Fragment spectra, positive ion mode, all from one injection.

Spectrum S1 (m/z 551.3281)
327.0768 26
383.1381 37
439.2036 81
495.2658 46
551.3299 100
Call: Tentatively bis(2,4-ditert-butylphenyl) phenyl phosphate, CC(C)(C)c1ccc(OP(=O)(Oc2ccccc2)Oc2ccc(C(C)(C)C)cc2C(C)(C)C)c(C(C)(C)C)c1 (C34H47O4P, [M+H]+). Likely class: Organic phosphoric acids and derivatives. (p = 0.55). Retention time: 330 s.
Fragment ions: m/z 551.3299 precursor; m/z 495.2658 C30H40O4P+ loss of C4H8; m/z 439.2036 C26H32O4P+; m/z 383.1381 C22H24O4P+; m/z 327.0768 C18H16O4P+
Candidates for C34H47O4P [M+H]+, with the chance of each: bis(2,4-ditert-butylphenyl) phenyl phosphate, CC(C)(C)c1ccc(OP(=O)(Oc2ccccc2)Oc2ccc(C(C)(C)C)cc2C(C)(C)C)c(C(C)(C)C)c1, p=55%; none of these, p=45%

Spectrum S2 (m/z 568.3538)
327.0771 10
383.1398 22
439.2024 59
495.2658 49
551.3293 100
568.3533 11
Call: Ion C34H51NO4P+, likely [M+NH4]+ of C34H47O4P; structure open. (p = 0.90). Retention time: 331 s.
Fragment ions: m/z 568.3533 precursor; m/z 551.3293 C34H48O4P+ loss of NH3; m/z 495.2658 C30H40O4P+ loss of C4H11N; m/z 439.2024 C26H32O4P+; m/z 383.1398 C22H24O4P+; m/z 327.0771 C18H16O4P+
Candidates for C34H47O4P [M+NH4]+, with the chance of each: bis(2,4-ditert-butylphenyl) phenyl phosphate, CC(C)(C)c1ccc(OP(=O)(Oc2ccccc2)Oc2ccc(C(C)(C)C)cc2C(C)(C)C)c(C(C)(C)C)c1, p=22%; CC(C)(C)c1ccc(OP(=O)(Oc2ccc(C(C)(C)C)cc2)Oc2ccc(C(C)(C)C)cc2C(C)(C)C)cc1 (in silico), p=12%; none of these, p=66%

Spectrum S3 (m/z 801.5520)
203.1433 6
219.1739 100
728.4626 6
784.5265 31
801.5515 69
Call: Tentatively Irganox 3114, CC(C)(C)c1cc(Cn2c(=O)n(Cc3cc(C(C)(C)C)c(O)c(C(C)(C)C)c3)c(=O)n(Cc3cc(C(C)(C)C)c(O)c(C(C)(C)C)c3)c2=O)cc(C(C)(C)C)c1O (C48H69N3O6, [M+NH4]+). (p = 0.66). Retention time: 331 s.
Fragment ions: m/z 801.5515 precursor; m/z 784.5265 C48H70N3O6+ loss of NH3; m/z 728.4626 C44H62N3O6+ loss of C4H11N; m/z 219.1739 C15H23O+; m/z 203.1433 C14H19O+
Candidates for C48H69N3O6 [M+NH4]+, with the chance of each: Irganox 3114, CC(C)(C)c1cc(Cn2c(=O)n(Cc3cc(C(C)(C)C)c(O)c(C(C)(C)C)c3)c(=O)n(Cc3cc(C(C)(C)C)c(O)c(C(C)(C)C)c3)c2=O)cc(C(C)(C)C)c1O, p=66%; none of these, p=34%

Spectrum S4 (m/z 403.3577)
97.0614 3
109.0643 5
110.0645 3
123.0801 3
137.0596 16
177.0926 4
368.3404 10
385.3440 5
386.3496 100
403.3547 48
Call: Tentative composition C27H47O2+. A better scan would help confirm this. Much of the strong signal is not assigned to this ion. Retention time: 343 s.

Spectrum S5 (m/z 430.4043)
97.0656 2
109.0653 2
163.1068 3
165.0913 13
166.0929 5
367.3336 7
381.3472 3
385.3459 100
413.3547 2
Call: Tentative composition C29H52NO+. (p = 0.56). Retention time: 343 s.
Fragment ions: m/z 385.3459 C27H45O+ loss of C2H7N; m/z 367.3336 C27H43+ loss of C2H9NO

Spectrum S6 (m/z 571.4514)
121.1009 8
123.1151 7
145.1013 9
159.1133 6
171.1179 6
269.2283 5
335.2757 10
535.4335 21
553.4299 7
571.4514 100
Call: Tentative composition C40H59O2+. (p = 0.55). Retention time: 343 s.
Fragment ions: m/z 571.4514 precursor; m/z 535.4335 C40H55+ loss of 2 H2O; m/z 335.2757 C25H35+; m/z 269.2283 C20H29+; m/z 171.1179 C13H15+; m/z 145.1013 C11H13+; m/z 121.1009 C9H13+

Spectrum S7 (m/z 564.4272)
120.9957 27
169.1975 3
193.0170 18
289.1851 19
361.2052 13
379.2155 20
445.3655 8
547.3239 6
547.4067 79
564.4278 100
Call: Tentatively Propanoic acid, 3,3'-sulfonylbis-, didodecyl ester, CCCCCCCCCCCCOC(=O)CCS(=O)(=O)CCC(=O)OCCCCCCCCCCCC or a related isomer (C30H58O6S, [M+NH4]+). (p = 0.60). Retention time: 348 s.
Fragment ions: m/z 564.4278 precursor; m/z 547.4067 C30H59O6S+ loss of NH3; m/z 445.3655 C29H49O3+; m/z 379.2155 C18H35O6S+; m/z 289.1851 C15H29O3S+; m/z 193.0170 C6H9O5S+; m/z 120.9957 C3H5O3S+
Candidates for C30H58O6S [M+NH4]+, with the chance of each: Propanoic acid, 3,3'-sulfonylbis-, didodecyl ester, CCCCCCCCCCCCOC(=O)CCS(=O)(=O)CCC(=O)OCCCCCCCCCCCC, p=60%; none of these, p=40%

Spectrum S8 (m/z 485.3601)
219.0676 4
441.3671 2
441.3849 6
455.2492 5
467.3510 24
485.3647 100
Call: Precursor loses H2O to 467.3510. Formula candidates: C26H49N2O6+ (score 0.26, explains 64%). Retention time: 351 s.

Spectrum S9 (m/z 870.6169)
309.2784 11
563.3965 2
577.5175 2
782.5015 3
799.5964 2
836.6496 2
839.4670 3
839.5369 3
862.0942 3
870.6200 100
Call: Tentative composition C48H89NO10P+. A better scan would help confirm this. Retention time: 352 s.

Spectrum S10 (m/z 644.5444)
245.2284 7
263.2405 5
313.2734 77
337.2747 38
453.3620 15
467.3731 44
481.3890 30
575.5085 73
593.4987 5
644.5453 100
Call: Tentative composition C37H74NO7+. (p = 0.79). Retention time: 356 s.
Fragment ions: m/z 644.5453 precursor; m/z 337.2747 C21H37O3+; m/z 313.2734 C19H37O3+

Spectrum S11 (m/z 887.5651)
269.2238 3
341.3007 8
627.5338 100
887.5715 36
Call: A weak lead: PI 38:4, C47H83O13P, [M+H]+. (p = 0.64). Retention time: 357 s.
Fragment ions: m/z 887.5715 precursor; m/z 627.5338 C41H71O4+

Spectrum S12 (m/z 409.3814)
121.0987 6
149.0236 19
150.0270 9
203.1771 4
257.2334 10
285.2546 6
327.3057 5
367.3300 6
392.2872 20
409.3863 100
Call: Tentative composition C30H49+. May be an in-source fragment. Retention time: 361 s.

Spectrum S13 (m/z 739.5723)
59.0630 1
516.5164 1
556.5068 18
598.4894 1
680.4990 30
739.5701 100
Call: Ion C40H81N2NaO6P+, likely [M+Na]+ of C40H81N2O6P; structure open. (p = 0.89). Retention time: 362 s.
Fragment ions: m/z 739.5701 precursor; m/z 680.4990 C37H72NNaO6P+ loss of C3H9N

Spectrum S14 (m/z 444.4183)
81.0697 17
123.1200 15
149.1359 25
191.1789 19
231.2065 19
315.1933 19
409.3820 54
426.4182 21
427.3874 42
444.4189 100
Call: Tentative composition C30H54NO+. Retention time: 363 s.

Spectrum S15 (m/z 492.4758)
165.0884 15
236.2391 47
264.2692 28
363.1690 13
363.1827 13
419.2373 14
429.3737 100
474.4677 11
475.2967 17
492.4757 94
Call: Ion formula C32H62NO2+; adduct and structure open. Retention time: 366 s.

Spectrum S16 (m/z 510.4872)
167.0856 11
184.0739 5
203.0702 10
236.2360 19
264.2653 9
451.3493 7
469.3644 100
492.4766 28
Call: Ion formula C32H64NO3+; adduct and structure open. Much of the strong signal is not assigned to this ion. Retention time: 369 s.

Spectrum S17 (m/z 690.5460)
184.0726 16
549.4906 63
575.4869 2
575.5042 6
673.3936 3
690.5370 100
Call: Formula candidates: C38H77NO7P+ (score 0.35, explains 87%); C45H72NO4+ (score 0.16, explains 83%). Retention time: 369 s.

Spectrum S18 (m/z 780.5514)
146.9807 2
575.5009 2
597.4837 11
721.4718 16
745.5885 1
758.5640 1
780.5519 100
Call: Ion formula C42H80NNaO8P+; adduct and structure open. Retention time: 370 s.

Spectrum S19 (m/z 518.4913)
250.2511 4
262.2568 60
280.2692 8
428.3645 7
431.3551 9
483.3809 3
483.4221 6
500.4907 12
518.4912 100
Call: Tentative composition C34H64NO2+. A better scan would help confirm this. Retention time: 376 s.

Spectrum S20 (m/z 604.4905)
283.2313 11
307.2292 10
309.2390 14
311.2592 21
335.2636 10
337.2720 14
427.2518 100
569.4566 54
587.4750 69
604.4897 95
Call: Ion formula C37H66NO5+; adduct and structure open. Retention time: 377 s.

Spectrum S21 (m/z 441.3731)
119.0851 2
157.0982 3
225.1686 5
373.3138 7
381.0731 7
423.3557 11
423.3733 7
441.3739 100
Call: Tentative composition C30H49O2+. A better scan would help confirm this. Retention time: 379 s.

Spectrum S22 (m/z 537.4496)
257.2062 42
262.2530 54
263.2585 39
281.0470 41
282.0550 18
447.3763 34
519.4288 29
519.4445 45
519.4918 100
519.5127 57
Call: Ion formula C33H61O5+; adduct and structure open. Much of the strong signal is not assigned to this ion. Retention time: 379 s.

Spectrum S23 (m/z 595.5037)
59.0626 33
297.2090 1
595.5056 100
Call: Tentative composition C35H67N2O5+. Another ion of the same compound would help confirm this. Retention time: 380 s.

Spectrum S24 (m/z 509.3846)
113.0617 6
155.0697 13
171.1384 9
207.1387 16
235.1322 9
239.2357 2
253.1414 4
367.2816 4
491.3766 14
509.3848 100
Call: Tentative composition C30H53O6+. (p = 0.62). Retention time: 386 s.
Fragment ions: m/z 509.3848 precursor; m/z 491.3766 C30H51O5+ loss of H2O; m/z 239.2357 C16H31O+; m/z 235.1322 C14H19O3+; m/z 207.1387 C13H19O2+; m/z 171.1384 C10H19O2+; m/z 155.0697 C8H11O3+

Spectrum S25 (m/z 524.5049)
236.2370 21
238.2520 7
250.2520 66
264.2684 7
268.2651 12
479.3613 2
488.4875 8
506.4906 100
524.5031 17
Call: A weak lead: Cer 33:1;O2, C33H65NO3, [M+H]+. (p = 0.52). Retention time: 386 s.
Fragment ions: m/z 524.5031 precursor; m/z 506.4906 C33H64NO2+ loss of H2O; m/z 268.2651 C17H34NO+; m/z 264.2684 C18H34N+; m/z 250.2520 C17H32N+; m/z 238.2520 C16H32N+; m/z 236.2370 C16H30N+

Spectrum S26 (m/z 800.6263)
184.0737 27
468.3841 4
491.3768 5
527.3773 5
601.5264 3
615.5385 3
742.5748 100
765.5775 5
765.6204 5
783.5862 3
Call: A weak lead: SM 39:4;O3, C44H83N2O7P, [M+NH4]+. A better scan would help confirm this. (p = 0.70). Retention time: 387 s.
Fragment ions: m/z 742.5748 C42H81NO7P+ loss of C2H6N2; m/z 184.0737 C5H15NO4P+

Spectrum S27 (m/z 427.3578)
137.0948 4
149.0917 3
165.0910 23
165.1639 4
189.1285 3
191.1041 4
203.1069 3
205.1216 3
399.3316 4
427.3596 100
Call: Ion C29H47O2+, likely [M+H]+ of C29H46O2; structure open. Likely class: Prenol lipids. (p = 0.86). Retention time: 389 s.
Fragment ions: m/z 427.3596 precursor; m/z 205.1216 C13H17O2+; m/z 203.1069 C13H15O2+; m/z 189.1285 C13H17O+; m/z 165.1639 C12H21+; m/z 165.0910 C10H13O2+
Candidates for C29H46O2 [M+H]+, with the chance of each: CC(C)=CCCC(C)=CCCC(C)CCCC1(C)CCc2c(C)c(O)c(C)c(C)c2O1, p=34%; Cc1c(C)c2c(c(C)c1O)CCC(C)(CCCC(C)CC=CC(C)C=CCC(C)C)O2, p=16%; C=CC(C(C)CCC=C(C)CCCC(C)C)C1(C)CCc2c(C)c(O)c(C)c(C)c2O1, p=6%; none of these, p=44%

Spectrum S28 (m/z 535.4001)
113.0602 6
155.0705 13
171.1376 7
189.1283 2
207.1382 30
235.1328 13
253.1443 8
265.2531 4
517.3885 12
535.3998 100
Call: Ion C32H55O6+, likely [M+H]+ of C32H54O6; structure open. A better scan would help confirm this. (p = 0.82). Retention time: 389 s.
Fragment ions: m/z 535.3998 precursor; m/z 517.3885 C32H53O5+ loss of H2O; m/z 265.2531 C18H33O+; m/z 253.1443 C14H21O4+; m/z 235.1328 C14H19O3+; m/z 207.1382 C13H19O2+; m/z 189.1283 C13H17O+; m/z 171.1376 C10H19O2+; m/z 155.0705 C8H11O3+; m/z 113.0602 C6H9O2+

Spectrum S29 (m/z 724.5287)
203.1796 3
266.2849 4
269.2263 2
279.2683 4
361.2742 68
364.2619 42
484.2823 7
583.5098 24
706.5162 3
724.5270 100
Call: A weak lead: PE O-36:5, C41H74NO7P, [M+H]+. (p = 0.59). Retention time: 392 s.
Fragment ions: m/z 724.5270 precursor; m/z 706.5162 C41H73NO6P+ loss of H2O; m/z 583.5098 C39H67O3+; m/z 484.2823 C25H43NO6P+; m/z 361.2742 C23H37O3+; m/z 279.2683 C19H35O+; m/z 266.2849 C18H36N+; m/z 203.1796 C15H23+

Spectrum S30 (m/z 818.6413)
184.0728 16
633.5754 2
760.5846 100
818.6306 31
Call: Tentative composition C44H89N3O8P+. Another ion of the same compound would help confirm this. (p = 0.50). Retention time: 393 s.
Fragment ions: m/z 818.6306 precursor; m/z 760.5846 C42H83NO8P+ loss of C2H6N2

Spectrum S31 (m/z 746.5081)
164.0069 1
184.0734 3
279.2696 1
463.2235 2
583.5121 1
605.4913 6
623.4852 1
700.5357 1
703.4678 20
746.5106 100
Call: Tentative composition C41H74NNaO7P+. A better scan would help confirm this. (p = 0.72). Retention time: 395 s.
Fragment ions: m/z 746.5106 precursor; m/z 703.4678 C39H69NaO7P+ loss of C2H5N; m/z 583.5121 C39H67O3+; m/z 463.2235 C23H37NaO6P+

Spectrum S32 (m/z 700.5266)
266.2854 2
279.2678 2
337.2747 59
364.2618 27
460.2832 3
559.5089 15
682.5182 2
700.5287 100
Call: A weak lead: PE O-34:3, C39H74NO7P, [M+H]+. (p = 0.58). Retention time: 398 s.
Fragment ions: m/z 700.5287 precursor; m/z 559.5089 C37H67O3+; m/z 460.2832 C23H43NO6P+; m/z 337.2747 C21H37O3+; m/z 266.2854 C18H36N+

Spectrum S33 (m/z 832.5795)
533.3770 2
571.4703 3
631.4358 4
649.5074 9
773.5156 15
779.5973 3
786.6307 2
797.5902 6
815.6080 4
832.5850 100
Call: Tentative composition C46H84NNaO8P+. A better scan would help confirm this. (p = 0.78). Retention time: 406 s.
Fragment ions: m/z 832.5850 precursor; m/z 779.5973 C46H84O7P+ loss of NNaO

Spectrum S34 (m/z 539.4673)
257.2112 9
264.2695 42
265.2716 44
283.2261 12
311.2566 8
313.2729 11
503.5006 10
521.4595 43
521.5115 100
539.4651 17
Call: Tentative composition C33H63O5+. Much of the strong signal is not assigned to this ion. Retention time: 407 s.

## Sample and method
Organism: Homo sapiens
Material: white adipose tissue
Method: positive ion mode
Treatment: vehicle control (untreated)
Study: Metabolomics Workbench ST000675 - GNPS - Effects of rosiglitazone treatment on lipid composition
